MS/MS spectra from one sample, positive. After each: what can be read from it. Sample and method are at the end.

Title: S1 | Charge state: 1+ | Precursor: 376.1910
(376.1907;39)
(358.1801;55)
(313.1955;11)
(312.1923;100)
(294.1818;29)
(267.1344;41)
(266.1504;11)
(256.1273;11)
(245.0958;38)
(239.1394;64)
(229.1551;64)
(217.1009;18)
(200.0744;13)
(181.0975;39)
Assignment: C16H30N3O5S+; most likely C16H29N3O5S as [M+H]+. No structure assigned. (p = 0.87). Observed at 0.9 min.
Annotated peaks: 181.0975 = C9H13N2O2+; 200.0744 = C9H14NO2S+; 217.1009 = C9H17N2O2S+; 229.1551 = C11H21N2O3+; 239.1394 = C12H19N2O3+; 245.0958 = C10H17N2O3S+; 266.1504 = C13H20N3O3+; 267.1344 = C13H19N2O4+; 294.1818 = C15H24N3O3+ (loss of CH6O2S); 312.1923 = C15H26N3O4+ (loss of CH4OS); 358.1801 = C16H28N3O4S+ (loss of H2O); 376.1907 = precursor

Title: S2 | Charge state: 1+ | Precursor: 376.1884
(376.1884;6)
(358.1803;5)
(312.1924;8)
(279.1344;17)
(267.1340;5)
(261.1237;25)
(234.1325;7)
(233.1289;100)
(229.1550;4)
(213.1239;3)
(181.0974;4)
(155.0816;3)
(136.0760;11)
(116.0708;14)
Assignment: Likely Pro-Tyr-Pro, O=C(NC(Cc1ccc(O)cc1)C(=O)N1CCCC1C(=O)O)C1CCCN1 or a close isomer (C19H25N3O5, [M+H]+). (p = 0.72). Observed at 1.2 min.
Annotated peaks: 116.0708 = C5H10NO2+; 136.0760 = C8H10NO+; 229.1550 = C11H21N2O3+; 233.1289 = C13H17N2O2+; 261.1237 = C14H17N2O3+; 267.1340 = C13H19N2O4+; 279.1344 = C14H19N2O4+ (loss of C5H7NO); 376.1884 = precursor
Candidates for C19H25N3O5 [M+H]+, with the chance of each: Pro-Tyr-Pro, O=C(NC(Cc1ccc(O)cc1)C(=O)N1CCCC1C(=O)O)C1CCCN1: 72%; none of these: 28%

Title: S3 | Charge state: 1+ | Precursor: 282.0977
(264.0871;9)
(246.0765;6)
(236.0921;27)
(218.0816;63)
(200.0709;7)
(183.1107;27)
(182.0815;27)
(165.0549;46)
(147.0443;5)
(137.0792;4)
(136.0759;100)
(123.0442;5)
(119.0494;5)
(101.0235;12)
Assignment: Likely O=C(O)CCC(=O)NC(Cc1ccc(O)cc1)C(=O)O (C13H15NO6, [M+H]+). Likely class: Carboxylic acids and derivatives. (p = 0.74). Observed at 1.5 min.
Annotated peaks: 101.0235 = C4H5O3+; 119.0494 = C8H7O+; 123.0442 = C7H7O2+; 136.0759 = C8H10NO+ tyrosine immonium; 147.0443 = C9H7O2+; 165.0549 = C9H9O3+; 182.0815 = C9H12NO3+; 200.0709 = C12H10NO2+ (loss of CH6O4); 218.0816 = C12H12NO3+ (loss of CH2O2 + H2O); 236.0921 = C12H14NO4+ (loss of CH2O2); 246.0765 = C13H12NO4+ (loss of 2 H2O); 264.0871 = C13H14NO5+ (loss of H2O)
Candidates for C13H15NO6 [M+H]+, with the chance of each: O=C(O)CCC(=O)NC(Cc1ccc(O)cc1)C(=O)O: 74%; none of these: 26%

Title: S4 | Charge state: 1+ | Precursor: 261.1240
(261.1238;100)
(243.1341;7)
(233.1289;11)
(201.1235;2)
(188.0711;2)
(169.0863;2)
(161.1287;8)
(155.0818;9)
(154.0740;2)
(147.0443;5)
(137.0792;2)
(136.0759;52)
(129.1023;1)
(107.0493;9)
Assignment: Likely cyclo(tyrosyl-prolyl), O=C1NC(Cc2ccc(O)cc2)C(=O)N2CCCC12 or a close isomer (C14H16N2O3, [M+H]+). Likely class: Carboxylic acids and derivatives. (p = 0.81). Observed at 1.6 min.
Annotated peaks: 107.0493 = C7H7O+; 136.0759 = C8H10NO+; 147.0443 = C9H7O2+; 155.0818 = C7H11N2O2+; 169.0863 = C9H13O3+ (loss of C5H4N2); 188.0711 = C11H10NO2+ (loss of C3H7NO); 233.1289 = C13H17N2O2+ (loss of CO); 261.1238 = precursor
Candidates for C14H16N2O3 [M+H]+, with the chance of each: cyclo(tyrosyl-prolyl), O=C1NC(Cc2ccc(O)cc2)C(=O)N2CCCC12: 81%; none of these: 19%

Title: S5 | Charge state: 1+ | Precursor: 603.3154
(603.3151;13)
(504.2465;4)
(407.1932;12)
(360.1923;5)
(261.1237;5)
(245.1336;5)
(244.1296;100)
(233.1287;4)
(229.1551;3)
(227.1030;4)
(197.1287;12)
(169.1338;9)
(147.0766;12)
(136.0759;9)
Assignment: Likely CC(C)C(N)C(=O)N1CCCC1C(=O)NC(Cc1ccc(O)cc1)C(=O)N1CCCC1C(=O)NC(CCC(N)=O)C(=O)O or a close isomer (C29H42N6O8, [M+H]+). Likely class: Polypeptides. (p = 0.77). Observed at 1.8 min.
Annotated peaks: 136.0759 = C8H10NO+; 147.0766 = C5H11N2O3+; 169.1338 = C9H17N2O+; 197.1287 = C10H17N2O2+; 233.1287 = C13H17N2O2+; 244.1296 = C10H18N3O4+; 261.1237 = C14H17N2O3+; 360.1923 = C19H26N3O4+; 407.1932 = C19H27N4O6+; 504.2465 = C24H34N5O7+ (loss of C5H9NO); 603.3151 = precursor
Candidates for C29H42N6O8 [M+H]+, with the chance of each: CC(C)C(N)C(=O)N1CCCC1C(=O)NC(Cc1ccc(O)cc1)C(=O)N1CCCC1C(=O)NC(CCC(N)=O)C(=O)O: 77%; none of these: 23%

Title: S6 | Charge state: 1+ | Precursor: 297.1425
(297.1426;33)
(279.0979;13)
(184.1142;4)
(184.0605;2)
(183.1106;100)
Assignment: Tentative composition C12H22N2NaO5+. Another ion of the same compound would help confirm this. (p = 0.82). Observed at 1.9 min.
Annotated peaks: 183.1106 = C7H16N2NaO2+; 297.1426 = precursor

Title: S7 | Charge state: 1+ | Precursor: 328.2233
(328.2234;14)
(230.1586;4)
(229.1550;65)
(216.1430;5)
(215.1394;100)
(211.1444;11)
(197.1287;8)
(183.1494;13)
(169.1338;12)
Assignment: Tentatively CCC(C)C(NC(=O)C1CCCN1C(=O)C(N)C(C)C)C(=O)O or a related isomer (C16H29N3O4, [M+H]+). (p = 0.52). Observed at 1.9 min.
Annotated peaks: 169.1338 = C9H17N2O+; 183.1494 = C10H19N2O+; 197.1287 = C10H17N2O2+; 211.1444 = C11H19N2O2+; 215.1394 = C10H19N2O3+; 229.1550 = C11H21N2O3+ (loss of C5H9NO); 328.2234 = precursor
Candidates for C16H29N3O4 [M+H]+, with the chance of each: Ile-Pro-Val, CCC(C)C(N)C(=O)N1CCCC1C(=O)NC(C(=O)O)C(C)C: 28%; Leu-Pro-Val, CC(C)CC(N)C(=O)N1CCCC1C(=O)NC(C(=O)O)C(C)C: 14%; Diprotin B, CC(C)CC(NC(=O)C1CCCN1C(=O)C(N)C(C)C)C(=O)O: 8%; CCC(C)C(NC(=O)C1CCCN1C(=O)C(N)C(C)C)C(=O)O: 6%; none of these: 44%

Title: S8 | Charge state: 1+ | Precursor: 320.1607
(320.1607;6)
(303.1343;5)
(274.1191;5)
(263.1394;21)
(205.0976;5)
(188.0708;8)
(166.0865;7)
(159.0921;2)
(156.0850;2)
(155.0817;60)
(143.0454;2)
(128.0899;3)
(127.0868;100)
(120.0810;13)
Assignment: Likely Gly-Pro-Phe, NCC(=O)N1CCCC1C(=O)NC(Cc1ccccc1)C(=O)O or a close isomer (C16H21N3O4, [M+H]+). Likely class: Polypeptides. (p = 0.74). Observed at 2.0 min.
Annotated peaks: 120.0810 = C8H10N+; 127.0868 = C6H11N2O+; 155.0817 = C7H11N2O2+; 166.0865 = C9H12NO2+; 188.0708 = C11H10NO2+; 205.0976 = C11H13N2O2+; 263.1394 = C14H19N2O3+ (loss of C2H3NO); 274.1191 = C14H16N3O3+ (loss of C2H6O); 303.1343 = C16H19N2O4+ (loss of NH3); 320.1607 = precursor
Candidates for C16H21N3O4 [M+H]+, with the chance of each: Gly-Pro-Phe, NCC(=O)N1CCCC1C(=O)NC(Cc1ccccc1)C(=O)O: 74%; none of these: 26%

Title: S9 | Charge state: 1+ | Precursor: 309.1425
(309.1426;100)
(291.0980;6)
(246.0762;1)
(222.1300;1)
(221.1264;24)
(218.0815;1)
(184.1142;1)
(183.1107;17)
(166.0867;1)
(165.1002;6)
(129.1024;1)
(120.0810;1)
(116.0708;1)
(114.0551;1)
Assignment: Small ions: 120.0810 C8H10N+, 116.0708 C5H10NO2+. Observed at 2.0 min.

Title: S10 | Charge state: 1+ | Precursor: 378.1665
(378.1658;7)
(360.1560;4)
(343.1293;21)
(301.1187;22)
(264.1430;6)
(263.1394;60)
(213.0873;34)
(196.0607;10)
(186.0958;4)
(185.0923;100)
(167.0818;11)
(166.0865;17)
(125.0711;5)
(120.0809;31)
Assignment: Tentatively Asp-Pro-Phe, NC(CC(=O)O)C(=O)N1CCCC1C(=O)NC(Cc1ccccc1)C(=O)O or a related isomer (C18H23N3O6, [M+H]+). Likely class: Polypeptides. (p = 0.54). Observed at 2.1 min.
Annotated peaks: 120.0809 = C8H10N+; 125.0711 = C6H9N2O+; 166.0865 = C9H12NO2+; 167.0818 = C8H11N2O2+; 185.0923 = C8H13N2O3+; 196.0607 = C9H10NO4+; 213.0873 = C9H13N2O4+; 263.1394 = C14H19N2O3+; 301.1187 = C16H17N2O4+ (loss of C2H7NO2); 343.1293 = C18H19N2O5+ (loss of H2O + NH3); 360.1560 = C18H22N3O5+ (loss of H2O); 378.1658 = precursor
Candidates for C18H23N3O6 [M+H]+, with the chance of each: Asp-Pro-Phe, NC(CC(=O)O)C(=O)N1CCCC1C(=O)NC(Cc1ccccc1)C(=O)O: 54%; none of these: 46%

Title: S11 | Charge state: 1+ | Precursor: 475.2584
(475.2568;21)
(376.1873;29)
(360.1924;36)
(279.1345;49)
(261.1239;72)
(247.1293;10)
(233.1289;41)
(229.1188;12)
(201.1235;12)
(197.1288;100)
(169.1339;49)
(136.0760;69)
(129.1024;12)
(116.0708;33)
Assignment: Small ions: 169.1339 C9H17N2O+, 136.0760 C8H10NO+, 129.1024 C6H13N2O+, 116.0708 C5H10NO2+. Possible markers: 136.0760 (tyrosine immonium). Observed at 2.1 min.

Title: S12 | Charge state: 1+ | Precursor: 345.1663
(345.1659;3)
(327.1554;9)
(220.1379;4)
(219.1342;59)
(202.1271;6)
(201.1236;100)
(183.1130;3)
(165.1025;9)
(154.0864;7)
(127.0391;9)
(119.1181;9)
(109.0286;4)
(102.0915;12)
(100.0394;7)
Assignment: Tentative composition C15H25N2O7+. (p = 0.52). Observed at 2.2 min.
Annotated peaks: 100.0394 = C4H6NO2+; 102.0915 = C5H12NO+; 109.0286 = C6H5O2+; 119.1181 = C5H15N2O+; 127.0391 = C6H7O3+; 154.0864 = C8H12NO2+; 165.1025 = C9H13N2O+; 201.1236 = C9H17N2O3+; 219.1342 = C9H19N2O4+; 327.1554 = C15H23N2O6+ (loss of H2O); 345.1659 = precursor

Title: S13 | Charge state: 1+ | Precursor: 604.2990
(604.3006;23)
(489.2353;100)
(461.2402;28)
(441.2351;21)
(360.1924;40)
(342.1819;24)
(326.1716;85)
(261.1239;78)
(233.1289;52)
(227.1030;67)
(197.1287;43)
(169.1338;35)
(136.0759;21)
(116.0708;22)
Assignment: Likely beta-casochemotide-1, CC(C)C(NC(=O)C1CCCN1C(=O)C(N)Cc1ccc(O)cc1)C(=O)NC(CCC(=O)O)C(=O)N1CCCC1C(=O)O or a close isomer (C29H41N5O9, [M+H]+). Likely class: Polypeptides. (p = 0.73). Observed at 2.2 min.
Annotated peaks: 116.0708 = C5H10NO2+; 136.0759 = C8H10NO+; 169.1338 = C9H17N2O+; 197.1287 = C10H17N2O2+; 227.1030 = C10H15N2O4+; 233.1289 = C13H17N2O2+; 261.1239 = C14H17N2O3+; 326.1716 = C15H24N3O5+; 342.1819 = C19H24N3O3+; 360.1924 = C19H26N3O4+; 441.2351 = C20H33N4O7+; 461.2402 = C23H33N4O6+; 489.2353 = C24H33N4O7+; 604.3006 = precursor
Candidates for C29H41N5O9 [M+H]+, with the chance of each: beta-casochemotide-1, CC(C)C(NC(=O)C1CCCN1C(=O)C(N)Cc1ccc(O)cc1)C(=O)NC(CCC(=O)O)C(=O)N1CCCC1C(=O)O: 73%; none of these: 27%

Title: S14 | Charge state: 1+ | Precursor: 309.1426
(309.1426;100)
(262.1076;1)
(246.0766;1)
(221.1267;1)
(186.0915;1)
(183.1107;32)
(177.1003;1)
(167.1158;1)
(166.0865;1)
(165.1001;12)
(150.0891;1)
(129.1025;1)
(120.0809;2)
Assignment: Tentative composition C15H21N2O5+. Another ion of the same compound would help confirm this. Observed at 2.2 min.

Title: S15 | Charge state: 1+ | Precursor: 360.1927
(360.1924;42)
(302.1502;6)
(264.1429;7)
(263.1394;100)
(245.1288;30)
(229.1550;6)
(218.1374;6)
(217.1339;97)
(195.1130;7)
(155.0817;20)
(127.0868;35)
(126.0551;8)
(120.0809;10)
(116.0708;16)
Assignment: Tentatively Pro-Pro-Phe, O=C(O)C(Cc1ccccc1)NC(=O)C1CCCN1C(=O)C1CCCN1 or a related isomer (C19H25N3O4, [M+H]+). Likely class: Polypeptides. (p = 0.52). Observed at 2.2 min.
Annotated peaks: 116.0708 = C5H10NO2+; 120.0809 = C8H10N+; 126.0551 = C6H8NO2+; 127.0868 = C6H11N2O+; 155.0817 = C7H11N2O2+; 195.1130 = C10H15N2O2+; 217.1339 = C13H17N2O+; 229.1550 = C11H21N2O3+; 245.1288 = C14H17N2O2+; 263.1394 = C14H19N2O3+ (loss of C5H7NO); 302.1502 = C16H20N3O3+ (loss of C3H6O); 360.1924 = precursor
Candidates for C19H25N3O4 [M+H]+, with the chance of each: Pro-Pro-Phe, O=C(O)C(Cc1ccccc1)NC(=O)C1CCCN1C(=O)C1CCCN1: 52%; Pro-Phe-Pro, O=C(NC(Cc1ccccc1)C(=O)N1CCCC1C(=O)O)C1CCCN1: 7%; Phe-Pro-Pro, NC(Cc1ccccc1)C(=O)N1CCCC1C(=O)N1CCCC1C(=O)O: 3%; none of these: 38%

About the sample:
Sample origin: Streptomyces sp.
Acquired on: Q Exactive
Sample metadata: time: 14 days; material: culture extract; method: C18 reversed phase, positive mode DDA, Q Exactive; medium: ISP-2 agar; extract: methanol
Project: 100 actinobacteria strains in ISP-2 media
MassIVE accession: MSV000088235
